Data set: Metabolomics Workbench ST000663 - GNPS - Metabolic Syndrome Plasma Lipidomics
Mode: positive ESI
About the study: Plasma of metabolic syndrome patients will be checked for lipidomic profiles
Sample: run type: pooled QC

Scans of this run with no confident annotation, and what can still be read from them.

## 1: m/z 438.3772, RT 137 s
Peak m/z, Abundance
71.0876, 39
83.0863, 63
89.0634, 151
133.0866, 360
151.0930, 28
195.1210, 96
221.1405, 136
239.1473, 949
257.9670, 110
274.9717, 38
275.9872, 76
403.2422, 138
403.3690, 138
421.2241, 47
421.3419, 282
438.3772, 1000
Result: C23H52NO6+; most likely C23H48O6 as [M+NH4]+. No structure assigned. Class: Organooxygen compounds. This scan alone may not settle the call.
Structure candidates for C23H48O6 [M+NH4]+, most likely first: 2-[2-[2-[2-(2-tridecoxyethoxy)ethoxy]ethoxy]ethoxy]ethanol, CCCCCCCCCCCCCOCCOCCOCCOCCOCCO (34%) | other (66%)

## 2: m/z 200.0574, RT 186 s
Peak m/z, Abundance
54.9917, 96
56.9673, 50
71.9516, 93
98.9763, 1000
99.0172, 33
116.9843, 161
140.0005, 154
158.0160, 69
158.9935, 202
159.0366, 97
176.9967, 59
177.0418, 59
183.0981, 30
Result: Likely calcium adduct ion: CaC7H14NO3+.

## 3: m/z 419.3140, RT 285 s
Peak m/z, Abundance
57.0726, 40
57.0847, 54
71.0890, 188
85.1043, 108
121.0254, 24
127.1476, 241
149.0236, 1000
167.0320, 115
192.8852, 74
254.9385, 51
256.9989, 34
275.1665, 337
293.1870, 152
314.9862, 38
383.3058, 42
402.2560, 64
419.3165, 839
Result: C26H43O4+; most likely C26H42O4 as [M+H]+. No structure assigned. Class: Benzene and substituted derivatives. This scan alone may not settle the call.
Structure candidates for C26H42O4 [M+H]+, most likely first: Diisononyl phthalate, CC(C)CCCCCCOC(=O)c1ccccc1C(=O)OCCCCCCC(C)C (8%) | Octyl decyl phthalate, CCCCCCCCCCOC(=O)c1ccccc1C(=O)OCCCCCCCC (4%) | Maxacalcitol, C=C1C(=CC=C2CCCC3(C)C2CCC3C(C)OCCC(C)(C)O)CC(O)CC1O (4%) | Bis(3,5,5-trimethylhexyl) phthalate, CC(CCOC(=O)c1ccccc1C(=O)OCCC(C)CC(C)(C)C)CC(C)(C)C (3%) | other (81%)

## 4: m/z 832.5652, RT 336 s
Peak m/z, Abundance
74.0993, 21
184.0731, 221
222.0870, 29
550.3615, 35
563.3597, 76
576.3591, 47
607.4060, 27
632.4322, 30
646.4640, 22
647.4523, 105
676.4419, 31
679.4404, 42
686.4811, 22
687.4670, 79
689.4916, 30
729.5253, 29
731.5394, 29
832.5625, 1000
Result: Assigned ions: 646.4640 C31H69NO10P+, 184.0731 C5H15NO4P+. Ion formula probably C44H83NO11P+.
Structure candidates for C44H82NO11P [M+H]+, most likely first: p-isopgf2-pc, CCCCCCCCCCCCCCCC(=O)OCC(COP(=O)([O-])OCC[N+](C)(C)C)OC(=O)CCCC=CCC1C(O)CC(O)C1C=CC(O)CCCCC (20%) | other (80%)

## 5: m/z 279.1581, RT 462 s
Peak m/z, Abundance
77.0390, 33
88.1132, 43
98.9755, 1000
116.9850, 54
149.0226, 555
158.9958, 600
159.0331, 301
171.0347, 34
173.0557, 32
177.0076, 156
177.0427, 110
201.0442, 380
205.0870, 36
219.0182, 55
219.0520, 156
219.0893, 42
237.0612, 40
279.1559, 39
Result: Likely calcium adduct ion: CaC10H27N2O4+.

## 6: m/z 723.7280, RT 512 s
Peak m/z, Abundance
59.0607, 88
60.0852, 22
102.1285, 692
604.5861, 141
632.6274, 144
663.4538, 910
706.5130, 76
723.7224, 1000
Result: Low-mass fragments fit 102.1285 C6H16N+, 59.0607 C2H7N2+. Formula: undetermined. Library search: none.

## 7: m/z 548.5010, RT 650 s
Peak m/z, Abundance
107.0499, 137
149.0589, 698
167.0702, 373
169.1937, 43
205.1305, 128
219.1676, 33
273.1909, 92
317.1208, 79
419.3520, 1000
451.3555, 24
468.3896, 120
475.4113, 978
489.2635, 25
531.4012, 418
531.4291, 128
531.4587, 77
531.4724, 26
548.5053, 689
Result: Main product ions: 475.4113 C31H55O3+, 419.3520 C27H47O3+. [M+NH4]+ of C35H62O3; probably Irganox 1076, CCCCCCCCCCCCCCCCCCOC(=O)CCc1cc(C(C)(C)C)c(O)c(C(C)(C)C)c1 or a near isomer. Class: Fatty Acyls.
Structure candidates for C35H62O3 [M+NH4]+, most likely first: Irganox 1076, CCCCCCCCCCCCCCCCCCOC(=O)CCc1cc(C(C)(C)C)c(O)c(C(C)(C)C)c1 (37%) | octadecyl 3-(2,3-ditert-butyl-4-hydroxyphenyl)propanoate, CCCCCCCCCCCCCCCCCCOC(=O)CCc1ccc(O)c(C(C)(C)C)c1C(C)(C)C (3%) | other (60%)

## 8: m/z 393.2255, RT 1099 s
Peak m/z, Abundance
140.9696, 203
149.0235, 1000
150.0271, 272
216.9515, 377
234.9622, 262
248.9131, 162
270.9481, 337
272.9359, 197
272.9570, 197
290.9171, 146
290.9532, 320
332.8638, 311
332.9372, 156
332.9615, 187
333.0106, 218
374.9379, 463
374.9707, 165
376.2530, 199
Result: Ion formula probably C22H33O6+. Much of the strong signal is not assigned to this ion.

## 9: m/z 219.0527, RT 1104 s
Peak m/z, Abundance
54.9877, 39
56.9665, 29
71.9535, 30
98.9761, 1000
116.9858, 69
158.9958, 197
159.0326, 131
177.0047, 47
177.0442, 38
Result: Likely metal adduct ion.
